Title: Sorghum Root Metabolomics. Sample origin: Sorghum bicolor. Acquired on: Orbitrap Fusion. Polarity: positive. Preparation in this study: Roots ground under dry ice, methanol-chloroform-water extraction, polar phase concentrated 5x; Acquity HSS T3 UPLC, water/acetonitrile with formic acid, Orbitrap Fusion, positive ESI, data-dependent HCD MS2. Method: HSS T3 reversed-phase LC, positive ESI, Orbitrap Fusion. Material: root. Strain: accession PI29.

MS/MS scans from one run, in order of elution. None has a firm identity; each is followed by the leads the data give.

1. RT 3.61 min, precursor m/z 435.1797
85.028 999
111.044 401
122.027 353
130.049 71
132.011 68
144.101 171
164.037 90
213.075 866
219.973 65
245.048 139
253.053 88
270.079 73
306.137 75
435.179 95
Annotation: Low-mass fragments fit 144.101 C7H14NO2+, 130.049 C5H8NO3+, 111.044 C6H7O2+, 85.028 C4H5O2+.

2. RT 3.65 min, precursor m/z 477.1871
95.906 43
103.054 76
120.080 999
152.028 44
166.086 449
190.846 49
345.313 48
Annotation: Ranked ion formulas (unconfirmed): C23H29N2O9+ 0.60. If C23H29N2O9+: fragment formulas: 166.086 C9H12NO2+, 120.080 C8H10N+, 103.054 C8H7+.

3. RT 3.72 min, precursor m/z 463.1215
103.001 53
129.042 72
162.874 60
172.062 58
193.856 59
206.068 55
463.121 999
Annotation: The ion is C17H28KO12+. Another ion of the same compound would help confirm this.

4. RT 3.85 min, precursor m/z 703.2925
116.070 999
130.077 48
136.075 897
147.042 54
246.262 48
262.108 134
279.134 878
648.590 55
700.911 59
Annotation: Low-mass fragments fit 136.075 C8H10NO+, 116.070 C5H10NO2+.

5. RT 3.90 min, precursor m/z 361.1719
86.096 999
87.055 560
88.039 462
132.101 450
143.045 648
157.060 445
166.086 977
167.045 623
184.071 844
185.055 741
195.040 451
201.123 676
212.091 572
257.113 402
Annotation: Low-mass fragments fit 166.086 C9H12NO2+, 157.060 C6H9N2O3+, 143.045 C5H7N2O3+, 132.101 C6H14NO2+, 88.039 C3H6NO2+, 87.055 C3H7N2O+, 86.096 C5H12N+.

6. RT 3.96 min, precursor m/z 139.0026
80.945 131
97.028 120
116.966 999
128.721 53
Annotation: Reads as inorganic or metal-containing ion.

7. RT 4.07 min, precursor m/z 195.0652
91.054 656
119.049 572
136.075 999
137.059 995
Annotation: The ion is C10H11O4+.
Peak assignments: 91.054 C7H7+; 119.049 C8H7O+ loss of C2H4O3; 137.059 C8H9O2+ loss of C2H2O2

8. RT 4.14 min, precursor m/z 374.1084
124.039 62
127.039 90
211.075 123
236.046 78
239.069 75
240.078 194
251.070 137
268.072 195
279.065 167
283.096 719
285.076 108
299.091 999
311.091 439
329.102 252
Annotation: The ion is C15H20NO10+. This scan alone may not settle the call. Much of the strong signal is not assigned to this ion.

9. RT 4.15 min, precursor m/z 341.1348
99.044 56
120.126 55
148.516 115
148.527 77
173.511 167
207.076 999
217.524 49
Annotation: Ion formula probably C15H21N2O7+. This scan alone may not settle the call.
Peak assignments: 99.044 C5H7O2+; 207.076 C10H11N2O3+

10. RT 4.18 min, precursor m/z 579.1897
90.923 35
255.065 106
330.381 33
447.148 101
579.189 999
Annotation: Ion formula probably C22H36NaO16+.

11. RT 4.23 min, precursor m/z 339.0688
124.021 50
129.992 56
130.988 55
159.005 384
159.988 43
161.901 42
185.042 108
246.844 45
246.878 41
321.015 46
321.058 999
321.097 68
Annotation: Losses from the precursor: H2O to 321.058, C6H12O6 to 159.005.

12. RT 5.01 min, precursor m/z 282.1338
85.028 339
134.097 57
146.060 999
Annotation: Ion C14H20NO5+, likely [M+H]+ of C14H19NO5; structure open.
Peak assignments: 85.028 C4H5O2+; 134.097 C9H12N+; 146.060 C9H8NO+

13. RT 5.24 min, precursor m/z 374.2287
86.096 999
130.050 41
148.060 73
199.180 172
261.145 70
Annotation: Tentatively Ile-Leu-Glu, CCC(C)C(N)C(=O)NC(CC(C)C)C(=O)NC(CCC(=O)O)C(=O)O or a related isomer (C17H31N3O6, [M+H]+).
Chance of each structure for C17H31N3O6 [M+H]+: Ile-Ile-Glu, CCC(C)C(N)C(=O)NC(C(=O)NC(CCC(=O)O)C(=O)O)C(C)CC (0.06); Leu-Leu-Glu, CC(C)CC(N)C(=O)NC(CC(C)C)C(=O)NC(CCC(=O)O)C(=O)O (0.06); Ile-Leu-Glu, CCC(C)C(N)C(=O)NC(CC(C)C)C(=O)NC(CCC(=O)O)C(=O)O (0.05); something else (0.83)
Peak assignments: 86.096 C5H12N+; 130.050 C5H8NO3+; 148.060 C5H10NO4+; 199.180 C11H23N2O+; 261.145 C11H21N2O5+

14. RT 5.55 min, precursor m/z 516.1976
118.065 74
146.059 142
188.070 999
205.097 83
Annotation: Ranked ion formulas (unconfirmed): C25H30N3O9+ 0.56. If right, neutral C25H29N3O9, [M+H]+. If C25H30N3O9+: main product ions: 205.097 C11H13N2O2+, 188.070 C11H10NO2+, 146.059 C9H8NO+, 118.065 C8H8N+.

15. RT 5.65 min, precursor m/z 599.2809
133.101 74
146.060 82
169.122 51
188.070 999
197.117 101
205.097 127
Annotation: Low-mass fragments fit 169.122 C10H17O2+, 133.101 C10H13+.

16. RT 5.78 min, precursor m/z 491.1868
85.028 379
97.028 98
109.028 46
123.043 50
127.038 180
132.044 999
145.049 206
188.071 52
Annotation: Tentatively Proteacin, N#CC(OC1OC(CO)C(O)C(O)C1O)c1ccc(OC2OC(CO)C(O)C(O)C2O)cc1 or a related isomer (C20H27NO12, [M+NH4]+).
Chance of each structure for C20H27NO12 [M+NH4]+: Proteacin, N#CC(OC1OC(CO)C(O)C(O)C1O)c1ccc(OC2OC(CO)C(O)C(O)C2O)cc1 (0.13); Dhurrin 6'-glucoside, N#CC(OC1OC(COC2OC(CO)C(O)C(O)C2O)C(O)C(O)C1O)c1ccc(O)cc1 (0.03); something else (0.84)
Peak assignments: 85.028 C4H5O2+; 97.028 C5H5O2+; 109.028 C6H5O2+; 123.043 C7H7O2+; 127.038 C6H7O3+; 132.044 C8H6NO+; 145.049 C6H9O4+

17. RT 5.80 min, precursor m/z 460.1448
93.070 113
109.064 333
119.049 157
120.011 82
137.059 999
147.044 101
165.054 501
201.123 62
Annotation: Low-mass fragments fit 137.059 C8H9O2+, 109.064 C7H9O+, 93.070 C7H9+.

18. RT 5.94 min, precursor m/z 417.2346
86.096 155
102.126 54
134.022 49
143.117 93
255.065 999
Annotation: Ion formula probably C18H33N4O7+. Much of the strong signal is not assigned to this ion.

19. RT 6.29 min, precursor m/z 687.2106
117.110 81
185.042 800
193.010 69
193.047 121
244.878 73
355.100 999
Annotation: Ion formula probably C28H40NaO18+.

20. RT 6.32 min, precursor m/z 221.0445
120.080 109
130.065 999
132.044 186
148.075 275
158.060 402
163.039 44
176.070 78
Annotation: Unassigned.

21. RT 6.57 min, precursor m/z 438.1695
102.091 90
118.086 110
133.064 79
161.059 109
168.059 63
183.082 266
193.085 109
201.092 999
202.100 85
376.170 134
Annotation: Low-mass fragments fit 118.086 C5H12NO2+, 102.091 C5H12NO+. Ranked ion formulas (unconfirmed): C20H28N3O6S+ 0.46.

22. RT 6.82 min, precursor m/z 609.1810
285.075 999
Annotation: Ion C28H33O15+, likely [M+H]+ of C28H32O15; structure open.
Chance of each structure for C28H32O15 [M+H]+: COc1ccc(-c2coc3cc(OC4OC(COC5OC(CO)C(O)C(O)C5O)C(O)C(O)C4O)cc(O)c3c2=O)cc1 (0.09); COc1ccc(-c2cc(=O)c3c(O)cc(OC4OC(CO)C(O)C(O)C4OC4OC(CO)C(O)C(O)C4O)cc3o2)cc1 (in silico) (0.03); something else (0.88)
Peak assignments: 285.075 C16H13O5+

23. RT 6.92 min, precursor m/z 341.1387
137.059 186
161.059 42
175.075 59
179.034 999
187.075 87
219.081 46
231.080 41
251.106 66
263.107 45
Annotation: Ion C20H21O5+, likely [M+H]+ of C20H20O5; structure open.
Peak assignments: 137.059 C8H9O2+; 161.059 C10H9O2+; 175.075 C11H11O2+; 179.034 C9H7O4+; 187.075 C12H11O2+; 231.080 C17H11O+; 251.106 C17H15O2+ loss of C3H6O3; 263.107 C18H15O2+ loss of C2H6O3

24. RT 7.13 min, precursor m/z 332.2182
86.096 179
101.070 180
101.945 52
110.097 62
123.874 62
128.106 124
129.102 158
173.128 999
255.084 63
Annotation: Ion C15H30N3O5+, likely [M+H]+ of C15H29N3O5; structure open.
Chance of each structure for C15H29N3O5 [M+H]+: Thr-Val-Leu, CC(C)CC(NC(=O)C(NC(=O)C(N)C(C)O)C(C)C)C(=O)O (0.21); Thr-Val-Ile, CCC(C)C(NC(=O)C(NC(=O)C(N)C(C)O)C(C)C)C(=O)O (0.09); something else (0.70)
Peak assignments: 86.096 C5H12N+; 101.070 C4H9N2O+; 110.097 C7H12N+; 128.106 C7H14NO+; 129.102 C6H13N2O+; 173.128 C8H17N2O2+

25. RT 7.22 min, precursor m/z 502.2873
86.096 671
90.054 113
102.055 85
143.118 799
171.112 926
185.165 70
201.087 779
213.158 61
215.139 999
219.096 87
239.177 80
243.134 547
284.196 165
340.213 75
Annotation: Ion formula probably C22H40N5O8+.
Peak assignments: 86.096 C5H12N+; 90.054 C3H8NO2+; 102.055 C4H8NO2+; 143.118 C7H15N2O+; 171.112 C8H15N2O2+; 201.087 C8H13N2O4+; 215.139 C10H19N2O3+; 219.096 C8H15N2O5+; 243.134 C11H19N2O4+; 284.196 C14H26N3O3+; 340.213 C19H26N5O+

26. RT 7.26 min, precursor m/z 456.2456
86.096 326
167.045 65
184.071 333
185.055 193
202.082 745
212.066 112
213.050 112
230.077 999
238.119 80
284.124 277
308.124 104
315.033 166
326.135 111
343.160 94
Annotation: Low-mass fragments fit 86.096 C5H12N+.

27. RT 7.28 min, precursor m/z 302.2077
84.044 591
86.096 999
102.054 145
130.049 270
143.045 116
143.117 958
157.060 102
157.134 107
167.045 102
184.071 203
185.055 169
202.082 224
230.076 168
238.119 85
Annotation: Ion C14H28N3O4+, likely [M+H]+ of C14H27N3O4; structure open.
Chance of each structure for C14H27N3O4 [M+H]+: Gly-Leu-Leu, CC(C)CC(NC(=O)C(CC(C)C)NC(=O)CN)C(=O)O (0.13); Gly-Ile-Ile, CCC(C)C(NC(=O)C(NC(=O)CN)C(C)CC)C(=O)O (0.12); Gly-Leu-Ile, CCC(C)C(NC(=O)C(CC(C)C)NC(=O)CN)C(=O)O (0.09); Gly-Ile-Leu, CCC(C)C(NC(=O)CN)C(=O)NC(CC(C)C)C(=O)O (0.06); CC(C)CC(N)C(=O)NCC(=O)NC(CC(C)C)C(=O)O (0.05); something else (0.55)
Peak assignments: 84.044 C4H6NO+; 86.096 C5H12N+; 102.054 C4H8NO2+; 130.049 C5H8NO3+; 143.045 C5H7N2O3+; 143.117 C7H15N2O+; 157.060 C6H9N2O3+; 157.134 C8H17N2O+; 202.082 C7H12N3O4+

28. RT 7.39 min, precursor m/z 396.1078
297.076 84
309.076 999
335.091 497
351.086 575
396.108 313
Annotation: Losses from the precursor: CH3NO to 351.086. Ranked ion formulas (unconfirmed): C22H22NO2S2+ 0.13.

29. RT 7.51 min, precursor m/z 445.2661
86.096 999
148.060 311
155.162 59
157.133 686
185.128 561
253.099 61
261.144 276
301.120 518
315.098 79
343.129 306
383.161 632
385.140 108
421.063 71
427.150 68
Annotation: Low-mass fragments fit 157.133 C8H17N2O+, 148.060 C5H10NO4+, 86.096 C5H12N+.
